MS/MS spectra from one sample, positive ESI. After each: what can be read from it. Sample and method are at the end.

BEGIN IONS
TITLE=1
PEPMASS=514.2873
116.0709 999 C5H10NO2+
86.0971 947 C5H12N+
72.0816 465 C4H10N+
514.2876 452 C23H40N5O8+ (precursor)
185.1648 446 C10H21N2O+
173.0921 410 C7H13N2O3+
70.0659 344 C4H8N+
302.1344 260 C12H20N3O6+
213.1598 183 C11H21N2O2+
342.2021 145 C16H28N3O5+
END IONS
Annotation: Likely formula C23H39N5O8 ([M+H]+, ion C23H40N5O8+). Estimated probability 0.72. Collision energy 27.5.

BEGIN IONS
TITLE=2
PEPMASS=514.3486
140.1072 999 C8H14NO+
157.1337 766 C8H17N2O+
327.2280 722 C17H31N2O4+
154.1224 117 C9H16NO+
114.0917 98 C6H12NO+
95.0864 93 C7H11+
309.2176 89 C17H29N2O3+
97.1018 82 C7H13+
171.1491 59 C9H19N2O+
139.1230 54 C8H15N2+
END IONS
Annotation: Best ion formula, uncertain: C26H48N3O7+. Estimated probability 0.82. Collision energy 27.5.

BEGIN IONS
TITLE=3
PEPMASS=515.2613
515.2614 999 C25H35N6O6+ (precursor)
70.0659 261 C4H8N+
159.0917 223 C10H11N2+
137.0598 206 C8H9O2+
188.0707 163 C11H10NO2+
112.0873 126 C5H10N3+
158.0924 112 C6H12N3O2+
329.1821 110 C14H25N4O5+
175.1192 90 C6H15N4O2+
115.0869 82 C5H11N2O+
END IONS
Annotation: Likely formula C25H34N6O6 ([M+H]+, ion C25H35N6O6+). Class: Carboxylic acids and derivatives. Estimated probability 0.85. Collision energy 27.5.

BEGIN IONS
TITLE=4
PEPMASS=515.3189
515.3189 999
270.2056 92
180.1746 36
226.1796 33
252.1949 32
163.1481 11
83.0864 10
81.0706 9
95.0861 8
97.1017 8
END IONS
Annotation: Fragments with one fitting formula: 163.1481 C12H19+, 97.1017 C7H13+, 95.0861 C7H11+. No confident formula. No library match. Collision energy 27.5.

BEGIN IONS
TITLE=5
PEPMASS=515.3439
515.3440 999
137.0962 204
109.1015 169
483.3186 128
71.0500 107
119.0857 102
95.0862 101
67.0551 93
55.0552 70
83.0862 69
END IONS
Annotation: Precursor loses CH4O to 483.3186. Fragments with one fitting formula: 137.0962 C9H13O+, 119.0857 C9H11+, 109.1015 C8H13+, 95.0862 C7H11+, 83.0862 C6H11+. No confident formula. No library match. Collision energy 27.5.

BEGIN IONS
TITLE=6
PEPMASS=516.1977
516.1979 999 C25H30N3O9+ (precursor)
152.0707 380 C8H10NO2+
275.1176 364 C18H15N2O+
150.0550 317 C8H8NO2+
163.0866 307 C9H11N2O+
108.0812 281 C7H10N+
130.0653 221 C9H8N+
472.2079 218 C24H30N3O7+ (CO2 lost)
249.1020 189 C16H13N2O+
263.1178 173 C17H15N2O+
END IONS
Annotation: Likely formula C25H29N3O9 ([M+H]+, ion C25H30N3O9+). Estimated probability 0.85. Collision energy 27.5.
Possible structures for C25H29N3O9 [M+H]+ (probability): Cc1ncc(COC2OC(CO)C(O)C(O)C2O)c(C2NC(C(=O)O)Cc3c2[nH]c2ccccc32)c1O (in silico) (0.21) | something else (0.79)

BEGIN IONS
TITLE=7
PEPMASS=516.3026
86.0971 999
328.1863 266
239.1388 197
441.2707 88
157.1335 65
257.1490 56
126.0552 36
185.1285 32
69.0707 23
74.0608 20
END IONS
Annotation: Fragments with one fitting formula: 157.1335 C8H17N2O+, 86.0971 C5H12N+. Ranked ion formulas (unconfirmed): C23H42N5O8+ (score 0.15, explains 92%). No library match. Collision energy 27.5.

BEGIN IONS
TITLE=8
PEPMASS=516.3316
133.1013 999 C10H13+
149.0962 353 C10H13O+
485.2881 261
91.0547 195 C7H7+
85.0655 162 C5H9O+
337.2001 123
189.1124 114 C9H17O4+
127.0756 111 C7H11O2+
171.1017 111 C9H15O3+
57.0707 109 C4H9+
END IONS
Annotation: Likely formula C30H42O6 ([M+NH4]+, ion C30H46NO6+). Estimated probability 0.75. Collision energy 27.5.

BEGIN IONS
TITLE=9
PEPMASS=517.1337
269.0807 999 C16H13O4+
517.1343 62 C25H25O12+ (precursor)
254.0571 22
END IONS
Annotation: [M+H]+ of C25H24O12; probably 6'-Malonyl Ononin, COc1ccc(-c2coc3cc(OC4OC(COC(=O)CC(=O)O)C(O)C(O)C4O)ccc3c2=O)cc1 or a near isomer. Class: Isoflavonoids. Estimated probability 0.80. Collision energy 27.5.
Possible structures for C25H24O12 [M+H]+ (probability): 6'-Malonyl Ononin, COc1ccc(-c2coc3cc(OC4OC(COC(=O)CC(=O)O)C(O)C(O)C4O)ccc3c2=O)cc1 (0.80) | COc1ccc(-c2coc3cc(OC4OC(CO)C(O)C(O)C4OC(=O)CC(=O)O)ccc3c2=O)cc1 (0.08) | something else (0.12)

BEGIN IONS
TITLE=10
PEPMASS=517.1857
137.0598 999 C8H9O2+
291.1016 554 C19H15O3+
323.1277 422 C20H19O4+
161.0597 345 C10H9O2+
231.0803 249 C17H11O+
199.0755 217 C13H11O2+
259.0753 200 C18H11O2+
260.0826 162
263.1067 137 C18H15O2+
177.0547 125 C10H9O3+
END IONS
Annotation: Likely formula C30H28O8 ([M+H]+, ion C30H29O8+). Estimated probability 0.76. Collision energy 27.5.

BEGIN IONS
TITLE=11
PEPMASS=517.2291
159.0917 999 C10H11N2+
137.0598 771 C8H9O2+
517.2280 516 C25H33N4O8+ (precursor)
56.0504 413 C3H6N+
499.2172 379
295.1455 333 C18H19N2O2+
471.2247 299 C24H31N4O6+ (CH2O2 lost)
72.0452 279 C3H6NO+
154.0863 279 C8H12NO2+
177.0867 252 C6H13N2O4+
END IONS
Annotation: Likely formula C25H32N4O8 ([M+H]+, ion C25H33N4O8+). Estimated probability 0.89. Collision energy 27.5.

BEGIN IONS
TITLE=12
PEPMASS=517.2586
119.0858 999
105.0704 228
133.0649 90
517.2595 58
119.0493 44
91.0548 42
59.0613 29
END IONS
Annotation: Ranked ion formulas (unconfirmed): C32H37O6+ (score 0.76, explains 93%). Under C32H37O6+: assigned ions: 133.0649 C9H9O+, 119.0858 C9H11+, 119.0493 C8H7O+, 105.0704 C8H9+, 91.0548 C7H7+. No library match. Collision energy 27.5.

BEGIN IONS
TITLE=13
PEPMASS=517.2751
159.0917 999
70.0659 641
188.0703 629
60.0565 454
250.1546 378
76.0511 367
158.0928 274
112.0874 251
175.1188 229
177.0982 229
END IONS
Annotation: Fragments with one fitting formula: 159.0917 C10H11N2+, 158.0928 C6H12N3O2+, 112.0874 C5H10N3+. No confident formula. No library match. Collision energy 27.5.

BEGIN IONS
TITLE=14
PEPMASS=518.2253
137.0599 999 C8H9O2+
159.0918 995 C10H11N2+
457.2079 584 C23H29N4O6+ (CH3NO2 lost)
130.0653 406 C9H8N+
188.0706 383 C11H10NO2+
475.2189 291 C23H31N4O7+ (HNCO lost)
117.0661 273 C4H9N2O2+
72.0452 247 C3H6NO+
109.0652 234 C7H9O+
56.0505 205 C3H6N+
END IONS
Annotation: Best ion formula, uncertain: C24H32N5O8+. Estimated probability 0.85. Collision energy 27.5.

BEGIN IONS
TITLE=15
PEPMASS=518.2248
159.0918 999 C10H11N2+
137.0598 956 C8H9O2+
457.2078 720 C23H29N4O6+ (CH3NO2 lost)
130.0654 493 C9H8N+
475.2190 454 C23H31N4O7+ (HNCO lost)
188.0710 429 C11H10NO2+
117.0662 373 C4H9N2O2+
518.2262 298 C24H32N5O8+ (precursor)
109.0652 285 C7H9O+
56.0505 279 C3H6N+
END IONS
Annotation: Best ion formula, uncertain: C24H32N5O8+. Estimated probability 0.85. Collision energy 27.5.

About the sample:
Organism listed for the study: Astragalus membranaceus
Instrument: Q Exactive
Study: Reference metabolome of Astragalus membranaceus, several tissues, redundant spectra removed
